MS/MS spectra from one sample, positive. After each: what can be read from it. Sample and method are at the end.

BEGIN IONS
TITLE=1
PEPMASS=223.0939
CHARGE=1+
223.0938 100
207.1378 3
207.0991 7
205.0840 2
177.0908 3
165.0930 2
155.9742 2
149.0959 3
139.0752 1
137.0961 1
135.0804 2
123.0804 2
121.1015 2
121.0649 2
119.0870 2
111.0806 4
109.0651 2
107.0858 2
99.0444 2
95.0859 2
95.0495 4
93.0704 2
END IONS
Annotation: Tentative composition C10H16NaO4+. tR 88 s.

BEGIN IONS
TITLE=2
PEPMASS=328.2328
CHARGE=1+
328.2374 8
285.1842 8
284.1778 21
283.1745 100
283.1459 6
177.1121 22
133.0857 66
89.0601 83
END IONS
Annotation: Tentatively CCOCCOCCOCCOCCOCCOCCO (C14H30O7, [M+NH4]+). tR 83 s.
Chance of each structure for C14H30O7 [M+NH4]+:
CCOCCOCCOCCOCCOCCOCCO, p=61%
not listed, p=39%
Peak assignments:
89.0601 = C4H9O2+
133.0857 = C6H13O3+
177.1121 = C8H17O4+
283.1745 = C12H27O7+ (C2H7N lost)

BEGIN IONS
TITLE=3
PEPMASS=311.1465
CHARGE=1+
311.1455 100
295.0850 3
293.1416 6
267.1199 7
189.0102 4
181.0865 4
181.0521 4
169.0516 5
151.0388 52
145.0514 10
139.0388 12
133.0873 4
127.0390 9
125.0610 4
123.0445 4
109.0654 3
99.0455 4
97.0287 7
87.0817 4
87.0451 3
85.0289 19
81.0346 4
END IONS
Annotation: Likely formula C14H24O6 ([M+Na]+, ion C14H24NaO6+). This scan alone may not settle the call. tR 93 s.
Peak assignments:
85.0289 = C4H5O2+
97.0287 = C5H5O2+
109.0654 = C7H9O+
123.0445 = C7H7O2+
127.0390 = C6H7O3+
139.0388 = C7H7O3+
151.0388 = C8H7O3+
181.0865 = C10H13O3+
267.1199 = C12H20NaO5+ (C2H4O lost)
311.1455 = C14H24NaO6+ (precursor)

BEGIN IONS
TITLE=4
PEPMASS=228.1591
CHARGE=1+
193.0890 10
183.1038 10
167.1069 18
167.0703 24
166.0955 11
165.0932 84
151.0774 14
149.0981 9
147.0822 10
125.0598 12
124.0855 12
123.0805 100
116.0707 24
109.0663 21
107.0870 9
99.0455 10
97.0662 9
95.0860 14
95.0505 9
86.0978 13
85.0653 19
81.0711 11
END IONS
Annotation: Ion formula C12H22NO3+; adduct and structure open. This scan alone may not settle the call. tR 84 s.

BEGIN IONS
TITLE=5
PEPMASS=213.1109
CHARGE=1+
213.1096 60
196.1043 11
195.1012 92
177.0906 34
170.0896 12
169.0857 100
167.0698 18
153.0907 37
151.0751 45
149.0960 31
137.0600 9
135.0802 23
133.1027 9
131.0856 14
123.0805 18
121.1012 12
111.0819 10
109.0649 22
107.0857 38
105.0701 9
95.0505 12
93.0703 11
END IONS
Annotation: Mass differences fit H2O to 195.1012, 2 H2O to 177.0906, C2H4O2 to 153.0907, CH2O2 + H2O to 149.0960. Small ions: 149.0960 C10H13O+, 137.0600 C8H9O2+, 135.0802 C9H11O+, 123.0805 C8H11O+, 121.1012 C9H13+, 109.0649 C7H9O+, 107.0857 C8H11+, 105.0701 C8H9+, 93.0703 C7H9+. tR 84 s.

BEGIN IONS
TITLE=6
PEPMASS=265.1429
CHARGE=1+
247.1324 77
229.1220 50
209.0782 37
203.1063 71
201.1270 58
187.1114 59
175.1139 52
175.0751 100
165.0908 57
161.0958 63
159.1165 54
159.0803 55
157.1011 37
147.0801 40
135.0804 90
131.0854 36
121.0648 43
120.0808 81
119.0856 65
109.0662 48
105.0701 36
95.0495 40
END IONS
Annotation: Mass differences fit H2O to 247.1324, 2 H2O to 229.1220, CH2O2 + H2O to 201.1270, C6H10O4 to 119.0856. Small ions: 159.1165 C12H15+, 157.1011 C12H13+, 135.0804 C9H11O+, 131.0854 C10H11+, 121.0648 C8H9O+, 120.0808 C8H10N+, 119.0856 C9H11+, 105.0701 C8H9+, 95.0495 C6H7O+. tR 89 s.

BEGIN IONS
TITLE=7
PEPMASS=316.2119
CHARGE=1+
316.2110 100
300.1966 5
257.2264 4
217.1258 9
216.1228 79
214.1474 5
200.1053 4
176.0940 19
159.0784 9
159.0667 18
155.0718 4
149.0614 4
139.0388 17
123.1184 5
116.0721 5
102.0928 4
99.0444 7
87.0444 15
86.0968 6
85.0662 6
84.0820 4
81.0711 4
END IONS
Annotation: Likely formula C16H29NO5 ([M+H]+, ion C16H30NO5+). This scan alone may not settle the call. tR 87 s.
Chance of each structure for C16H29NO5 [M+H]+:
COC(=O)CCC(=O)OCCN1C(C)(C)CC(O)CC1(C)C, p=28%
C=C(CC(=O)OC)OOCCN1C(C)(C)CC(O)CC1(C)C, p=15%
not listed, p=57%
Peak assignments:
86.0968 = C5H12N+
87.0444 = C4H7O2+
99.0444 = C5H7O2+
139.0388 = C7H7O3+
216.1228 = C10H18NO4+
316.2110 = C16H30NO5+ (precursor)

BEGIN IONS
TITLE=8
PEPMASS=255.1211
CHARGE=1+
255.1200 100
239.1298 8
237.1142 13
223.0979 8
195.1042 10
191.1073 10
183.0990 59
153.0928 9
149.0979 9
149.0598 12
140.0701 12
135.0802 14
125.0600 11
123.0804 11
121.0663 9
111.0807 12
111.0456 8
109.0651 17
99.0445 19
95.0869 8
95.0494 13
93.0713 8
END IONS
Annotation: Tentative composition C11H20NaO5+. Another ion of the same compound would help confirm this. tR 93 s.

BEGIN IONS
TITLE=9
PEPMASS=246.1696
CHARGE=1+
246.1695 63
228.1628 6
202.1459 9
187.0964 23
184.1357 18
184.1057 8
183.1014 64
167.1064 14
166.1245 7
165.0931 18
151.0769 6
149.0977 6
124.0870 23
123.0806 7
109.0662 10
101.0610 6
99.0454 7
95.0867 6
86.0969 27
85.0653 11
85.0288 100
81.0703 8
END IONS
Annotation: Tentative composition C12H24NO4+. tR 92 s.
Peak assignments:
81.0703 = C6H9+
85.0288 = C4H5O2+
85.0653 = C5H9O+
86.0969 = C5H12N+
123.0806 = C8H11O+
167.1064 = C10H15O2+ (C2H9NO2 lost)
183.1014 = C10H15O3+ (C2H9NO lost)
187.0964 = C9H15O4+ (C3H9N lost)
246.1695 = C12H24NO4+ (precursor)

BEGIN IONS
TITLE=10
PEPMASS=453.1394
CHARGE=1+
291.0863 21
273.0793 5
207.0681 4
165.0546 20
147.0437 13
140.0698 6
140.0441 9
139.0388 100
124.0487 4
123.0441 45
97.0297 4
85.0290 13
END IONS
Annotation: Tentatively Catechin 7-O-glucopyranoside, OCC1OC(Oc2cc(O)c3c(c2)OC(c2ccc(O)c(O)c2)C(O)C3)C(O)C(O)C1O or a related isomer (C21H24O11, [M+H]+). Class: Flavonoids. tR 82 s.
Chance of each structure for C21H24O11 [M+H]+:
Catechin 7-O-glucopyranoside, OCC1OC(Oc2cc(O)c3c(c2)OC(c2ccc(O)c(O)c2)C(O)C3)C(O)C(O)C1O, p=50%
Catechin-5-O-glucoside, OCC1OC(Oc2cc(O)cc3c2CC(O)C(c2ccc(O)c(O)c2)O3)C(O)C(O)C1O, p=17%
Catechin 4'-O-glucopyranoside, OCC1OC(Oc2ccc(C3Oc4cc(O)cc(O)c4CC3O)cc2O)C(O)C(O)C1O, p=7%
Catechin 3'-glucoside, OCC1OC(Oc2cc(C3Oc4cc(O)cc(O)c4CC3O)ccc2O)C(O)C(O)C1O, p=5%
not listed, p=21%
Peak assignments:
85.0290 = C4H5O2+
123.0441 = C7H7O2+
139.0388 = C7H7O3+
147.0437 = C9H7O2+
165.0546 = C9H9O3+
291.0863 = C15H15O6+

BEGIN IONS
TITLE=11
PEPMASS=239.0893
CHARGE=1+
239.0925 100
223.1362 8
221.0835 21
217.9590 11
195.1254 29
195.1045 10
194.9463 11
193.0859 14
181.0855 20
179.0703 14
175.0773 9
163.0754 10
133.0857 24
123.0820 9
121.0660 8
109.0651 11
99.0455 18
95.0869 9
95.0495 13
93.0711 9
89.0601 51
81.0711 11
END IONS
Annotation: Small ions: 133.0857 C6H13O3+, 109.0651 C7H9O+, 95.0495 C6H7O+, 89.0601 C4H9O2+. tR 84 s.

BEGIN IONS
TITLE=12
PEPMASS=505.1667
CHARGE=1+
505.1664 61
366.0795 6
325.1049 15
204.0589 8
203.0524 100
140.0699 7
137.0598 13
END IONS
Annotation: Tentatively Hovetrichoside A, COc1cc(C(CO)C(OC2OC(CO)C(O)C(O)C2O)c2ccc(O)c(OC)c2)ccc1O or a related isomer (C23H30O11, [M+Na]+). tR 94 s.
Chance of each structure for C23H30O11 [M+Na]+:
Hovetrichoside A, COc1cc(C(CO)C(OC2OC(CO)C(O)C(O)C2O)c2ccc(O)c(OC)c2)ccc1O, p=61%
not listed, p=39%
Peak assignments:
137.0598 = C8H9O2+
203.0524 = C6H12NaO6+
325.1049 = C17H18NaO5+
505.1664 = C23H30NaO11+ (precursor)

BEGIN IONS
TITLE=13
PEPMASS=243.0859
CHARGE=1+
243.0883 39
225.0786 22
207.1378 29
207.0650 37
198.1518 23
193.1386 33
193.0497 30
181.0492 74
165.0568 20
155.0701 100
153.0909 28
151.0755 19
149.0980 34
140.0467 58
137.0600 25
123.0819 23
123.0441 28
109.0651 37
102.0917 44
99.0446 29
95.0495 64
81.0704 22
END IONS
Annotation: Tentatively 2,3-dihydroxy-1-(4-hydroxy-3,5-dimethoxyphenyl)propan-1-one, COc1cc(C(=O)C(O)CO)cc(OC)c1O (C11H14O6, [M+H]+). tR 84 s.
Chance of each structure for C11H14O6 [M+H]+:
2,3-dihydroxy-1-(4-hydroxy-3,5-dimethoxyphenyl)propan-1-one, COc1cc(C(=O)C(O)CO)cc(OC)c1O, p=59%
methyl 2-hydroxy-2-(4-hydroxy-3,5-dimethoxyphenyl)acetate, COC(=O)C(O)c1cc(OC)c(O)c(OC)c1, p=3%
not listed, p=38%
Peak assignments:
81.0704 = C6H9+
95.0495 = C6H7O+
99.0446 = C5H7O2+
109.0651 = C7H9O+
123.0441 = C7H7O2+
137.0600 = C8H9O2+
140.0467 = C7H8O3+•
151.0755 = C9H11O2+ (C2H4O4 lost)
153.0909 = C9H13O2+ (C2H2O4 lost)
155.0701 = C8H11O3+ (C3H4O3 lost)
181.0492 = C9H9O4+ (C2H6O2 lost)
193.0497 = C10H9O4+ (CH6O2 lost)
207.0650 = C11H11O4+ (2 H2O lost)
243.0883 = C11H15O6+ (precursor)

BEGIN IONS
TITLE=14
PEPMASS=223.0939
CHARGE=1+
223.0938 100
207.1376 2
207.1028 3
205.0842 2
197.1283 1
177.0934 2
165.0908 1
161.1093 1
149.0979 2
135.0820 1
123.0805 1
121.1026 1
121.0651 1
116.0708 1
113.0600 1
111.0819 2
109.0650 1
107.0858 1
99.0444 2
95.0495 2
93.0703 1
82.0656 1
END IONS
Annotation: Tentative composition C10H16NaO4+. This scan alone may not settle the call. tR 93 s.

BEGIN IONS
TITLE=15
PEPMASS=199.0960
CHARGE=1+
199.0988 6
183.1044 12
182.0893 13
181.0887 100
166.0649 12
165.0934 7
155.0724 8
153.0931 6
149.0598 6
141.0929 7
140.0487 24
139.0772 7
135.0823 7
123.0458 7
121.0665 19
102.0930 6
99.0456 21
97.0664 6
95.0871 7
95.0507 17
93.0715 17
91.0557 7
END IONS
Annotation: Ion formula C10H15O4+; adduct and structure open. This scan alone may not settle the call. Some main peaks are unassigned, so the spectrum may be mixed. tR 90 s.

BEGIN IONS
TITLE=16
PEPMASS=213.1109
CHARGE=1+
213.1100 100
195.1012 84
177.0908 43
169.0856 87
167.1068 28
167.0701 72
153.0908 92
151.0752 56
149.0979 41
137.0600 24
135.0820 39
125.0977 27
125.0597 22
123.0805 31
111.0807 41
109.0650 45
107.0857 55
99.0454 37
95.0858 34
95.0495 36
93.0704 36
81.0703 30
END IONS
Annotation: Mass differences fit H2O to 195.1012, 2 H2O to 177.0908, C2H6O to 167.0701, C2H4O2 to 153.0908. Small ions: 167.1068 C10H15O2+, 137.0600 C8H9O2+, 125.0597 C7H9O2+, 123.0805 C8H11O+, 111.0807 C7H11O+, 109.0650 C7H9O+, 107.0857 C8H11+, 95.0858 C7H11+, 95.0495 C6H7O+, 93.0704 C7H9+, 81.0703 C6H9+. tR 89 s.

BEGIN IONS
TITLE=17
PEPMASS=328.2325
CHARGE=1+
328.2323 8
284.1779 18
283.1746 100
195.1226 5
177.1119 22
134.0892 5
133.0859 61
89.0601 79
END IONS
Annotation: Tentatively CCOCCOCCOCCOCCOCCOCCO (C14H30O7, [M+NH4]+). tR 88 s.
Chance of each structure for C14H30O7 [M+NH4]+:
CCOCCOCCOCCOCCOCCOCCO, p=62%
not listed, p=38%
Peak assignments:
89.0601 = C4H9O2+
133.0859 = C6H13O3+
177.1119 = C8H17O4+
195.1226 = C8H19O5+
283.1746 = C12H27O7+ (C2H7N lost)
328.2323 = C14H34NO7+ (precursor)

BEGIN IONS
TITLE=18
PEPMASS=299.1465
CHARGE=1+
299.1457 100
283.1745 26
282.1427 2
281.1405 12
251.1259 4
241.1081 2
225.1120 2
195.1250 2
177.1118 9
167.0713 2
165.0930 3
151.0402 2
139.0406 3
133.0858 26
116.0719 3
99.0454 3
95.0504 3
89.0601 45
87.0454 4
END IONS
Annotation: Small ions: 133.0858 C6H13O3+, 89.0601 C4H9O2+. tR 83 s.

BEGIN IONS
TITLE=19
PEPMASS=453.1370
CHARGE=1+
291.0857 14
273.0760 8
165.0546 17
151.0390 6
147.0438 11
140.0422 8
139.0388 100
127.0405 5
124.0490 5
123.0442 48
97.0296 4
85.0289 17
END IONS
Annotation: Tentatively Catechin 7-O-glucopyranoside, OCC1OC(Oc2cc(O)c3c(c2)OC(c2ccc(O)c(O)c2)C(O)C3)C(O)C(O)C1O or a related isomer (C21H24O11, [M+H]+). tR 94 s.
Chance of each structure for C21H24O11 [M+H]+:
Catechin 7-O-glucopyranoside, OCC1OC(Oc2cc(O)c3c(c2)OC(c2ccc(O)c(O)c2)C(O)C3)C(O)C(O)C1O, p=50%
Catechin-5-O-glucoside, OCC1OC(Oc2cc(O)cc3c2CC(O)C(c2ccc(O)c(O)c2)O3)C(O)C(O)C1O, p=17%
Catechin 4'-O-glucopyranoside, OCC1OC(Oc2ccc(C3Oc4cc(O)cc(O)c4CC3O)cc2O)C(O)C(O)C1O, p=7%
Catechin 3'-glucoside, OCC1OC(Oc2cc(C3Oc4cc(O)cc(O)c4CC3O)ccc2O)C(O)C(O)C1O, p=5%
not listed, p=21%
Peak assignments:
85.0289 = C4H5O2+
123.0442 = C7H7O2+
139.0388 = C7H7O3+
147.0438 = C9H7O2+
151.0390 = C8H7O3+
165.0546 = C9H9O3+
273.0760 = C15H13O5+
291.0857 = C15H15O6+

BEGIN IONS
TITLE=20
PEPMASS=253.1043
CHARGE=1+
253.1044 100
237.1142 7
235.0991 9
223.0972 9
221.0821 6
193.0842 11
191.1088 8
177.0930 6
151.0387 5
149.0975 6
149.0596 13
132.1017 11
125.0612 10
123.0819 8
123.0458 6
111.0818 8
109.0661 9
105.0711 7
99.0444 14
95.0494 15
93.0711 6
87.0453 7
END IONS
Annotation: Ion formula C11H18NaO5+; adduct and structure open. Another ion of the same compound would help confirm this. tR 87 s.

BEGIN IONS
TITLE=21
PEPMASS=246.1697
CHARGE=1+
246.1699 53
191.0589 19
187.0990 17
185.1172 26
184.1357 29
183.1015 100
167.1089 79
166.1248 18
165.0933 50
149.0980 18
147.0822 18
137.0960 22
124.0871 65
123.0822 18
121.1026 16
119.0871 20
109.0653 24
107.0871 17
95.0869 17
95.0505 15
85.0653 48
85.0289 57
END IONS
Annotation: Ion formula C12H24NO4+; adduct and structure open. This scan alone may not settle the call. tR 86 s.

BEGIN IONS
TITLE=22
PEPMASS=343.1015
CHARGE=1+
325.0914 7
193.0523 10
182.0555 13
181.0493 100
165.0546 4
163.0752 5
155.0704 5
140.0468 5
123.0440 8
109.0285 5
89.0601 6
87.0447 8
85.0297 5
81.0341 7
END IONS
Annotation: Tentatively COc1cc(C(=O)OCC2OC(O)C(O)C(O)C2O)cc(OC)c1O or a related isomer (C15H20O10, [M+H-H2O]+). tR 90 s.
Chance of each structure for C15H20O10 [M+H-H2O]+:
COc1cc(C(=O)OCC2OC(O)C(O)C(O)C2O)cc(OC)c1O, p=38%
Benzoic acid + 1O, 2MeO, O-Hex, COc1cc(C(=O)OC2OC(CO)C(O)C(O)C2O)cc(OC)c1O, p=6%
not listed, p=56%
Peak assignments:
81.0341 = C5H5O+
87.0447 = C4H7O2+
89.0601 = C4H9O2+
109.0285 = C6H5O2+
123.0440 = C7H7O2+
155.0704 = C8H11O3+
163.0752 = C10H11O2+
165.0546 = C9H9O3+
181.0493 = C9H9O4+
325.0914 = C15H17O8+ (H2O lost)

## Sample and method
Source given for the study: environmental samples
Instrument: Q Exactive
This injection: extract: 50% ethanol swab; material: surface swab; setting: roommates apartment
Study: MS Human Habitat Group 4
Tags: Room, floor, furniture, environment
